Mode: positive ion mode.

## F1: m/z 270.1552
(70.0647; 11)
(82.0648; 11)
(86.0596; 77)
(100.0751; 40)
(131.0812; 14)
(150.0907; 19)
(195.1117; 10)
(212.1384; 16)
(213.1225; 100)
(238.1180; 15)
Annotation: C11H20N5O3+; most likely C11H19N5O3 as [M+H]+. No structure assigned. A better scan would help confirm this. RT = 563 s Energy setting: 35.
Assigned peaks: m/z 70.0647 C4H8N+; m/z 82.0648 C5H8N+; m/z 86.0596 C4H8NO+; m/z 100.0751 C5H10NO+; m/z 131.0812 C5H11N2O2+; m/z 150.0907 C9H12NO+; m/z 195.1117 C10H15N2O2+ (loss of CH5N3O); m/z 212.1384 C10H18N3O2+ (loss of CH2N2O); m/z 213.1225 C10H17N2O3+ (loss of CH3N3)

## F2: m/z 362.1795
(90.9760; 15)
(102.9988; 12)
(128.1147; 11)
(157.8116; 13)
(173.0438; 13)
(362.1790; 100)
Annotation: Composition C15H25N5NaO4+; not identified further. Another ion of the same compound would help confirm this. RT = 563 s Energy setting: 35.

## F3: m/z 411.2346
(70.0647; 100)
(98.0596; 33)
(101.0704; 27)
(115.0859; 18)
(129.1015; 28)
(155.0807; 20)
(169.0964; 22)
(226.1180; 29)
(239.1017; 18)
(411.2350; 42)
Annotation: No annotation. RT = 560 s Energy setting: 35.

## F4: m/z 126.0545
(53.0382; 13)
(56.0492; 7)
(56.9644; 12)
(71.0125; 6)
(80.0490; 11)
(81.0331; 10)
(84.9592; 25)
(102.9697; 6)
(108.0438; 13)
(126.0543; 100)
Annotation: Composition C6H8NO2+; not identified further. Possibly formed in the source. RT = 557 s Energy setting: 35.
Assigned peaks: m/z 53.0382 C4H5+ (loss of C2H3NO2); m/z 56.0492 C3H6N+ (loss of C3H2O2); m/z 71.0125 C3H3O2+ (loss of C3H5N); m/z 80.0490 C5H6N+ (loss of CH2O2); m/z 81.0331 C5H5O+ (loss of CH3NO); m/z 108.0438 C6H6NO+ (loss of H2O); m/z 126.0543 C6H8NO2+ precursor

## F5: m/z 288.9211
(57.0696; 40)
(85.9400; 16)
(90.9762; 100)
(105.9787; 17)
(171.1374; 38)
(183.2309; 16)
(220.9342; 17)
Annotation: No annotation. RT = 563 s Energy setting: 35.

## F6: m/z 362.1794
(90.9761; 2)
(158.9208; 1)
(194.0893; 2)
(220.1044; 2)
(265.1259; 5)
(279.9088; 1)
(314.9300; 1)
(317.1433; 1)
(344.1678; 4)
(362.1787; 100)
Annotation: Ion formula probably C15H25N5NaO4+. A better scan would help confirm this. RT = 560 s Energy setting: 35.
Assigned peaks: m/z 194.0893 C7H13N3NaO2+; m/z 220.1044 C9H15N3NaO2+; m/z 265.1259 C10H18N4NaO3+ (loss of C5H7NO); m/z 317.1433 C13H20N5NaO3+•; m/z 344.1678 C15H23N5NaO3+ (loss of H2O); m/z 362.1787 C15H25N5NaO4+ precursor
Possible structures for C15H25N5O4 [M+Na]+ (probability): CC(NC(=O)C1CCCN1)C(=O)N1CCCC1C(=O)NCC(N)=O (in silico), p=12%; none of these, p=88%

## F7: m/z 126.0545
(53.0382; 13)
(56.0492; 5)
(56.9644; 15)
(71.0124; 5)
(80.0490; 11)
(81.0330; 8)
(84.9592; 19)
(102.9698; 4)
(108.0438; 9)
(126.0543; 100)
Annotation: Composition C6H8NO2+; not identified further. Possibly formed in the source. RT = 549 s Energy setting: 35.
Assigned peaks: m/z 53.0382 C4H5+ (loss of C2H3NO2); m/z 56.0492 C3H6N+ (loss of C3H2O2); m/z 71.0124 C3H3O2+ (loss of C3H5N); m/z 80.0490 C5H6N+ (loss of CH2O2); m/z 81.0330 C5H5O+ (loss of CH3NO); m/z 108.0438 C6H6NO+ (loss of H2O); m/z 126.0543 C6H8NO2+ precursor

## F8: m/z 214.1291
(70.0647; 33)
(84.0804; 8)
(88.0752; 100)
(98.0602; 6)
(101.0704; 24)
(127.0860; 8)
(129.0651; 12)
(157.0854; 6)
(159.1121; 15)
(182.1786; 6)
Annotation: C8H16N5O2+; most likely C8H15N5O2 as [M+H]+. No structure assigned. RT = 564 s Energy setting: 35.
Assigned peaks: m/z 70.0647 C4H8N+; m/z 84.0804 C5H10N+; m/z 88.0752 C4H10NO+; m/z 98.0602 C5H8NO+; m/z 101.0704 C4H9N2O+; m/z 127.0860 C6H11N2O+ (loss of C2H5N3O); m/z 129.0651 C5H9N2O2+ (loss of C3H7N3); m/z 159.1121 C7H15N2O2+ (loss of CHN3)

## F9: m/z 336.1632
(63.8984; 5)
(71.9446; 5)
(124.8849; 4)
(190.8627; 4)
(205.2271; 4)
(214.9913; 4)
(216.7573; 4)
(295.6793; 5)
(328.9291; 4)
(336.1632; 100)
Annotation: Composition C13H23N5NaO4+; not identified further. Another ion of the same compound would help confirm this. RT = 557 s Energy setting: 35.

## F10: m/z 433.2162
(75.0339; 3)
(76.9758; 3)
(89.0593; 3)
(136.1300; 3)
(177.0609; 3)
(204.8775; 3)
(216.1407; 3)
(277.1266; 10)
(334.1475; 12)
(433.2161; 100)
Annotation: No annotation. RT = 562 s Energy setting: 35.

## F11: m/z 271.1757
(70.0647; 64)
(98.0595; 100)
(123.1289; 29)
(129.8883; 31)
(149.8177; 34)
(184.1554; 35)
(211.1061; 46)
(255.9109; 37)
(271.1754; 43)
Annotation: C12H23N4O3+; most likely C12H22N4O3 as [M+H]+. No structure assigned. A better scan would help confirm this. RT = 555 s Energy setting: 35.
Assigned peaks: m/z 70.0647 C4H8N+; m/z 98.0595 C5H8NO+; m/z 211.1061 C10H15N2O3+ (loss of C2H8N2); m/z 271.1754 C12H23N4O3+ precursor
Possible structures for C12H22N4O3 [M+H]+ (probability): NCCCCC(NC(=O)C1CCCN1C=O)C(N)=O (in silico), p=14%; none of these, p=86%

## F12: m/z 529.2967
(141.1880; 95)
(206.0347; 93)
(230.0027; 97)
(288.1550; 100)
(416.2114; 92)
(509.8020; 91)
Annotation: C23H41N6O8+; most likely C23H40N6O8 as [M+H]+. No structure assigned. A better scan would help confirm this. RT = 560 s Energy setting: 35.
Assigned peaks: m/z 230.0027 C6H4N3O7+; m/z 416.2114 C17H30N5O7+

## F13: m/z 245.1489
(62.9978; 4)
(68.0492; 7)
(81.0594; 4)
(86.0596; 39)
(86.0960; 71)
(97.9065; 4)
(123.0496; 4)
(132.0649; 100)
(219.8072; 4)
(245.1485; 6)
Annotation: Tentatively CC(C)CC(N)C(=O)N1CC(O)CC1C(=O)O or a related isomer (C11H20N2O4, [M+H]+). Likely class: Carboxylic acids and derivatives. RT = 559 s Energy setting: 35.
Assigned peaks: m/z 68.0492 C4H6N+; m/z 86.0596 C4H8NO+; m/z 86.0960 C5H12N+; m/z 132.0649 C5H10NO3+; m/z 245.1485 C11H21N2O4+ precursor
Possible structures for C11H20N2O4 [M+H]+ (probability): CC(C)CC(N)C(=O)N1CC(O)CC1C(=O)O, p=70%; isoleucyl-hydroxyproline, CCC(C)C(N)C(=O)N1CC(O)CC1C(=O)O, p=13%; none of these, p=17%

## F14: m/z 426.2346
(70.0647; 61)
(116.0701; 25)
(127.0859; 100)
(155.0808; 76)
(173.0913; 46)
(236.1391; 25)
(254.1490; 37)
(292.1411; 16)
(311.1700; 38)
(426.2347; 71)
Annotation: Tentatively CC(C)C(NC(=O)C1CCCN1C(=O)CN)C(=O)NCC(=O)N1CCCC1C(=O)O or a related isomer (C19H31N5O6, [M+H]+). RT = 563 s Energy setting: 35.
Assigned peaks: m/z 70.0647 C4H8N+; m/z 116.0701 C5H10NO2+; m/z 127.0859 C6H11N2O+; m/z 155.0808 C7H11N2O2+; m/z 173.0913 C7H13N2O3+; m/z 236.1391 C12H18N3O2+; m/z 254.1490 C12H20N3O3+; m/z 292.1411 C15H20N2O4+•; m/z 311.1700 C14H23N4O4+; m/z 426.2347 C19H32N5O6+ precursor
Possible structures for C19H31N5O6 [M+H]+ (probability): CC(C)C(NC(=O)C1CCCN1C(=O)CN)C(=O)NCC(=O)N1CCCC1C(=O)O, p=67%; none of these, p=33%

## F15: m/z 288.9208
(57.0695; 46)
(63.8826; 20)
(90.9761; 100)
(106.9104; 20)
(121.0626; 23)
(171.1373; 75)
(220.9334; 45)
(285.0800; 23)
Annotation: Unassigned. RT = 551 s Energy setting: 35.

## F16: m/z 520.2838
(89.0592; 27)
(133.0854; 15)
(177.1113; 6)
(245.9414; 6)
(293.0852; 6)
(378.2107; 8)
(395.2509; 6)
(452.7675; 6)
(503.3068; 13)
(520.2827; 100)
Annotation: Unassigned. The spectrum may be mixed. RT = 552 s Energy setting: 35.

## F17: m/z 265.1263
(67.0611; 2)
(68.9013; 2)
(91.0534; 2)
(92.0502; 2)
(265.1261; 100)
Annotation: Composition C10H18N4NaO3+; not identified further. Another ion of the same compound would help confirm this. RT = 562 s Energy setting: 35.

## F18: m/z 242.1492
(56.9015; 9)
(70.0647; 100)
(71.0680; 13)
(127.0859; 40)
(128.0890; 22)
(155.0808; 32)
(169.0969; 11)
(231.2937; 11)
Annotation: Tentatively NCC(=O)N1CCCC1C(=O)N1CCOCC1 or a related isomer (C11H19N3O3, [M+H]+). Likely class: Carboxylic acids and derivatives. RT = 558 s Energy setting: 35.
Assigned peaks: m/z 70.0647 C4H8N+; m/z 127.0859 C6H11N2O+; m/z 155.0808 C7H11N2O2+ (loss of C4H9NO); m/z 169.0969 C8H13N2O2+ (loss of C3H7NO)
Possible structures for C11H19N3O3 [M+H]+ (probability): NCC(=O)N1CCCC1C(=O)N1CCOCC1, p=51%; none of these, p=49%

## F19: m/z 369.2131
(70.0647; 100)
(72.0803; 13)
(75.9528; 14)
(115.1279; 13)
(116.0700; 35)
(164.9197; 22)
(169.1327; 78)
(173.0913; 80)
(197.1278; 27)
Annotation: Unknown. RT = 558 s Energy setting: 35.

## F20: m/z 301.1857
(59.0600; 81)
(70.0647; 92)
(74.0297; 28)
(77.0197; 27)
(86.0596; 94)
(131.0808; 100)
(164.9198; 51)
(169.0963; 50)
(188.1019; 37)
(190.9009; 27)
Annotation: Ion formula probably C13H25N4O4+. The spectrum may be mixed. RT = 550 s Energy setting: 35.
Assigned peaks: m/z 59.0600 C2H7N2+; m/z 70.0647 C4H8N+; m/z 86.0596 C4H8NO+; m/z 131.0808 C5H11N2O2+; m/z 169.0963 C8H13N2O2+; m/z 188.1019 C7H14N3O3+

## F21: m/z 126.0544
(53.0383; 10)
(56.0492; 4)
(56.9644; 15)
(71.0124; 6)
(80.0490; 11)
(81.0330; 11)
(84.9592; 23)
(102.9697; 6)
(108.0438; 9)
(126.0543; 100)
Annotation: Composition C6H8NO2+; not identified further. Possibly formed in the source. RT = 554 s Energy setting: 35.
Assigned peaks: m/z 53.0383 C4H5+ (loss of C2H3NO2); m/z 56.0492 C3H6N+ (loss of C3H2O2); m/z 71.0124 C3H3O2+ (loss of C3H5N); m/z 80.0490 C5H6N+ (loss of CH2O2); m/z 81.0330 C5H5O+ (loss of CH3NO); m/z 108.0438 C6H6NO+ (loss of H2O); m/z 126.0543 C6H8NO2+ precursor

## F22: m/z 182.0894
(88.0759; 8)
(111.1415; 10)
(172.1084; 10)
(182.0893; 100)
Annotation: Composition C6H13N3NaO2+; not identified further. Another ion of the same compound would help confirm this. RT = 549 s Energy setting: 35.

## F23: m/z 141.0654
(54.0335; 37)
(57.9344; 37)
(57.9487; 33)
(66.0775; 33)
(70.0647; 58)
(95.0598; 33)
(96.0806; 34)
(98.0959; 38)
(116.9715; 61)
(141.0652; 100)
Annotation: Ion formula probably C6H9N2O2+. The spectrum may be mixed. RT = 553 s Energy setting: 35.

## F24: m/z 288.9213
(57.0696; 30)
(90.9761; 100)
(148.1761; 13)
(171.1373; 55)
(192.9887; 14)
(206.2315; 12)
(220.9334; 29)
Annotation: No confident match or formula. RT = 560 s Energy setting: 35.

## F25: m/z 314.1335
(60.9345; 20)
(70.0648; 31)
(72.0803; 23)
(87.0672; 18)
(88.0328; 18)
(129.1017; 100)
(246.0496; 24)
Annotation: Ion formula probably C13H20N3O6+. A better scan would help confirm this. The spectrum may be mixed. RT = 550 s Energy setting: 35.
Assigned peaks: m/z 70.0648 C4H8N+; m/z 72.0803 C4H10N+; m/z 129.1017 C6H13N2O+

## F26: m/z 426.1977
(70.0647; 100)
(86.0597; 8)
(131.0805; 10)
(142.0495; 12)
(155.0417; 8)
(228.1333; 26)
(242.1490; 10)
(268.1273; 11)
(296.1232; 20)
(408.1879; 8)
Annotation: No annotation. RT = 554 s Energy setting: 35.

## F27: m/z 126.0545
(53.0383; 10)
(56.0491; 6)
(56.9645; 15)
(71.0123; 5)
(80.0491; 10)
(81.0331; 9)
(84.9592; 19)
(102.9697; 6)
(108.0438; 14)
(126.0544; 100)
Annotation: Composition C6H8NO2+; not identified further. Possibly formed in the source. RT = 561 s Energy setting: 35.
Assigned peaks: m/z 53.0383 C4H5+ (loss of C2H3NO2); m/z 56.0491 C3H6N+ (loss of C3H2O2); m/z 71.0123 C3H3O2+ (loss of C3H5N); m/z 80.0491 C5H6N+ (loss of CH2O2); m/z 81.0331 C5H5O+ (loss of CH3NO); m/z 108.0438 C6H6NO+ (loss of H2O); m/z 126.0544 C6H8NO2+ precursor

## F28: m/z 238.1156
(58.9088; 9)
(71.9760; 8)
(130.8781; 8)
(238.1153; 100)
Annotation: Composition C9H17N3NaO3+; not identified further. Another ion of the same compound would help confirm this. RT = 562 s Energy setting: 35.

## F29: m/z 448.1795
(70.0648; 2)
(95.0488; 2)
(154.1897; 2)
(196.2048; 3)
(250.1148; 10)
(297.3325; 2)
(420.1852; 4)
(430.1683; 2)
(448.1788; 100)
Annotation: Precursor loses H2O to 430.1683. RT = 554 s Energy setting: 35.

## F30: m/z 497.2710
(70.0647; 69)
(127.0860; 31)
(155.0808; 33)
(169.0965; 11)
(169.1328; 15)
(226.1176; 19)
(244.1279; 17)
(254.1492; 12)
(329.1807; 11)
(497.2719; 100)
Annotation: C22H37N6O7+; most likely C22H36N6O7 as [M+H]+. No structure assigned. RT = 563 s Energy setting: 35.
Assigned peaks: m/z 70.0647 C4H8N+; m/z 127.0860 C6H11N2O+; m/z 155.0808 C7H11N2O2+; m/z 169.0965 C8H13N2O2+; m/z 169.1328 C9H17N2O+; m/z 226.1176 C10H16N3O3+; m/z 244.1279 C10H18N3O4+; m/z 254.1492 C12H20N3O3+; m/z 329.1807 C14H25N4O5+; m/z 497.2719 C22H37N6O7+ precursor

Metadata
Source: Homo sapiens
Instrument: Obitrap ID-X Tribrid
Sample: method: HILIC, positive ESI, metabolomics; decomposition stage: Skeletonised; material: tibial bone; time: 834 days post-mortem; clinical group: deceased body donor
Dataset: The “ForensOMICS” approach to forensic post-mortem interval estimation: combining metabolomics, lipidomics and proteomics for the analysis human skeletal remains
